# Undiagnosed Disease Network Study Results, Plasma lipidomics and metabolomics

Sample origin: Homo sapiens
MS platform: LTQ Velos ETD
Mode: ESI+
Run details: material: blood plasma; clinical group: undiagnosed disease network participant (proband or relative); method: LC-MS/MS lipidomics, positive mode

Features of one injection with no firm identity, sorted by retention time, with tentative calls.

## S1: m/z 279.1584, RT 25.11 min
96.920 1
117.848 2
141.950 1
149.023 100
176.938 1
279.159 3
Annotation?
Likely formula C16H22O4 ([M+H]+, ion C16H23O4+).
Peak formulas, by exact mass: 149.023 = C8H5O3+ | 279.159 = C16H23O4+ (precursor)
Candidates for C16H22O4 [M+H]+, with the chance of each: Dibutyl phthalate, CCCCOC(=O)c1ccccc1C(=O)OCCCC (27%) | Diisobutyl phthalate, CC(C)COC(=O)c1ccccc1C(=O)OCC(C)C (8%) | Octyl hydrogen phthalate, CCCCCCCCOC(=O)c1ccccc1C(=O)O (7%) | not listed (58%)

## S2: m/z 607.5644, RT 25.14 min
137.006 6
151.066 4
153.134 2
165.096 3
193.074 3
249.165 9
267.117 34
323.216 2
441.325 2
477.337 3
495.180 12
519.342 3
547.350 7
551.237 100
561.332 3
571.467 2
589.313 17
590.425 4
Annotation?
Best ion formula, uncertain: C39H75O4+. This scan alone may not settle the call.

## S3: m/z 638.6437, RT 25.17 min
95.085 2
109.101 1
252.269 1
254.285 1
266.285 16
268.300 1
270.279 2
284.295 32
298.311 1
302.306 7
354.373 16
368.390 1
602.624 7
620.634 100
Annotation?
Probably Cer 41:0;O2, C41H83NO3, as [M+H]+.
Peak formulas, by exact mass: 266.285 = C18H36N+ | 284.295 = C18H38NO+ | 302.306 = C18H40NO2+ | 354.373 = C23H48NO+ | 602.624 = C41H80NO+ (loss of 2 H2O) | 620.634 = C41H82NO2+ (loss of H2O)

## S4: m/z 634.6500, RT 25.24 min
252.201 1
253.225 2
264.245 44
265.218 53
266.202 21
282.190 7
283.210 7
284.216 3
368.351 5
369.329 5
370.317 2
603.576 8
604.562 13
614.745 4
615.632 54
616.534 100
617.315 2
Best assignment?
Best ion formula, uncertain: C42H84NO2+. This scan alone may not settle the call.

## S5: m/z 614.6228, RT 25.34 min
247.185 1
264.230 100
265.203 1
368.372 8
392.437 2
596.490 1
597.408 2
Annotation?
The ion is C42H80NO+. This scan alone may not settle the call. Much of the strong signal is not assigned to this ion.

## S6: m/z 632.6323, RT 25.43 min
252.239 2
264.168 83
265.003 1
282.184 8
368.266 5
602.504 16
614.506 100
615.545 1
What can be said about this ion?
The ion is C42H82NO2+. This scan alone may not settle the call. Much of the strong signal is not assigned to this ion.

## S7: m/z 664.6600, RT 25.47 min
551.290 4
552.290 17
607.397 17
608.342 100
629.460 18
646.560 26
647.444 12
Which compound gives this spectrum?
The ion is C43H86NO3+. This scan alone may not settle the call. Much of the strong signal is not assigned to this ion.

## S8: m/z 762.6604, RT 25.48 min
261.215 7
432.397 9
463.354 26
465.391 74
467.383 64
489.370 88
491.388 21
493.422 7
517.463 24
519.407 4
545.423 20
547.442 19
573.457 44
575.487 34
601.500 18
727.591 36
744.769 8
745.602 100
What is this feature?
Best ion formula, uncertain: C47H88NO6+. Much of the strong signal is not assigned to this ion.

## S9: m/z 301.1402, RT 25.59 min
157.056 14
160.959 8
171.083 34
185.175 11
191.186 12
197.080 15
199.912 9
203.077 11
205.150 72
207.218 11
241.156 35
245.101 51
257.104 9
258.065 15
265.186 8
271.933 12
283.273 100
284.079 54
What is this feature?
Best ion formula, uncertain: C16H22NaO4+. This scan alone may not settle the call.

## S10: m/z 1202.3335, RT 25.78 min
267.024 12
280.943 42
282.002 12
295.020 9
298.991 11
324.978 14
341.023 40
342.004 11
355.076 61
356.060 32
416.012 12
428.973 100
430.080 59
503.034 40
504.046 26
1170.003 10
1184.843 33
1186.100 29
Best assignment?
Likely siloxane background ion. This scan alone may not settle the call.

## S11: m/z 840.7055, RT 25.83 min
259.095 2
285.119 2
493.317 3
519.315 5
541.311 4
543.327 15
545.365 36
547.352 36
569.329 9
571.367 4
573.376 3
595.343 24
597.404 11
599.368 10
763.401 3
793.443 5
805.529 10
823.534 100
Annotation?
Best ion formula, uncertain: C53H94NO6+. This scan alone may not settle the call. Much of the strong signal is not assigned to this ion.

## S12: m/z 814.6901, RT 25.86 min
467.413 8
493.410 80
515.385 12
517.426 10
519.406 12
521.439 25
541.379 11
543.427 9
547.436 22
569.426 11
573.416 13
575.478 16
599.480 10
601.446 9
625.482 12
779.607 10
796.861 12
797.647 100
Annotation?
Best ion formula, uncertain: C51H92NO6+.

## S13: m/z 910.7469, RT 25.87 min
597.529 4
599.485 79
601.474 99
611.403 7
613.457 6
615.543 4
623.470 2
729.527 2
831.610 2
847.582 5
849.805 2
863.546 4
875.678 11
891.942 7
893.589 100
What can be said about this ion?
Best ion formula, uncertain: C57H100NO7+. This scan alone may not settle the call.

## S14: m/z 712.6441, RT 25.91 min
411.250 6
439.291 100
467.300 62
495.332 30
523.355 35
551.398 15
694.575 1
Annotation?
Best ion formula, uncertain: C43H86NO6+. Much of the strong signal is not assigned to this ion.

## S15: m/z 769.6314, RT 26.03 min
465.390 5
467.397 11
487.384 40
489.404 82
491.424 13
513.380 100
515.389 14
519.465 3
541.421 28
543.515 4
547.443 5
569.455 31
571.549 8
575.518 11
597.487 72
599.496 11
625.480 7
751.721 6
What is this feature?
Best ion formula, uncertain: C47H86NaO6+. This scan alone may not settle the call.

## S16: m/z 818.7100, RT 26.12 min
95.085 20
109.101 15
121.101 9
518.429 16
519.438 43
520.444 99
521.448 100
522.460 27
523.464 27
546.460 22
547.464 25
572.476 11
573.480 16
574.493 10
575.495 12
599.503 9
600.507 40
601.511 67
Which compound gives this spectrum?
Best ion formula, uncertain: C51H94NO6+. The selected precursor is its M+2 isotope peak.

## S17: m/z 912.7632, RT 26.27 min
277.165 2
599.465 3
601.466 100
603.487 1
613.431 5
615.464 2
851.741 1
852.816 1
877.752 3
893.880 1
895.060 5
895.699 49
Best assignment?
Best ion formula, uncertain: C57H102NO7+. This scan alone may not settle the call.

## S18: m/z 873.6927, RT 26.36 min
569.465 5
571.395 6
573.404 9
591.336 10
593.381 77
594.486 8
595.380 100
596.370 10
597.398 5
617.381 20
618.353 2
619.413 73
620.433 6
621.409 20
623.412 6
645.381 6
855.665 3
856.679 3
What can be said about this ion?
Best ion formula, uncertain: C55H94NaO6+. This scan alone may not settle the call.

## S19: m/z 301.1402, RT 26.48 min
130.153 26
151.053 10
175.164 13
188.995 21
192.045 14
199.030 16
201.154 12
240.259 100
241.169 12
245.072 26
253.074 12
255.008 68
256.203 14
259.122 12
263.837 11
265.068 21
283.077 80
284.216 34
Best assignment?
The ion is C16H22NaO4+. This ion alone may not settle the call.

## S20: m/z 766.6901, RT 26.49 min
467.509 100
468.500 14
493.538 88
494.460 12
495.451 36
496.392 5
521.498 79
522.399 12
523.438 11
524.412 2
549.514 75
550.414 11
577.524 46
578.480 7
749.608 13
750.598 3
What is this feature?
The ion is C47H92NO6+. This scan alone may not settle the call.

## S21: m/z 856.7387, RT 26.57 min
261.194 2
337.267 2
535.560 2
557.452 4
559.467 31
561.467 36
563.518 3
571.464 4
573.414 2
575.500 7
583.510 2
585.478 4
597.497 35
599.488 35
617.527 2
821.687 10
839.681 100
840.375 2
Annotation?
Best ion formula, uncertain: C54H98NO6+. Much of the strong signal is not assigned to this ion.

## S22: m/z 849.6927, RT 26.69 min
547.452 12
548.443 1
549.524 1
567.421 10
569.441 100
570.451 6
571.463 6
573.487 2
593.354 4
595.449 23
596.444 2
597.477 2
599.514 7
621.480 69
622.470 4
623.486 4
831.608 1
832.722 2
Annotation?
The ion is C53H94NaO6+. This scan alone may not settle the call.

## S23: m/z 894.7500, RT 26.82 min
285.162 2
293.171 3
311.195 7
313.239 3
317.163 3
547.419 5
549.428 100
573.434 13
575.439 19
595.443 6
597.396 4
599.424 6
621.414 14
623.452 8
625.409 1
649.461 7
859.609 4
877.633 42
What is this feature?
Best ion formula, uncertain: C57H100NO6+.
Peak formulas, by exact mass: 549.428 = C37H57O3+

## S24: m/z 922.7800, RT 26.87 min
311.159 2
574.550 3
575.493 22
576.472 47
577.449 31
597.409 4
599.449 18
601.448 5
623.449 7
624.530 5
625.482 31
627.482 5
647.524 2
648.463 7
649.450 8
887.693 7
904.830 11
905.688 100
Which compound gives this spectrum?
Best ion formula, uncertain: C59H104NO6+. This scan alone may not settle the call.

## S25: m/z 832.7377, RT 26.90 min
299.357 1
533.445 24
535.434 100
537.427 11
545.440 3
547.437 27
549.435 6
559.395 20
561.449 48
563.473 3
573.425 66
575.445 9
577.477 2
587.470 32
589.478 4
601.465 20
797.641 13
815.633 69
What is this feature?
Best ion formula, uncertain: C52H98NO6+. Much of the strong signal is not assigned to this ion.
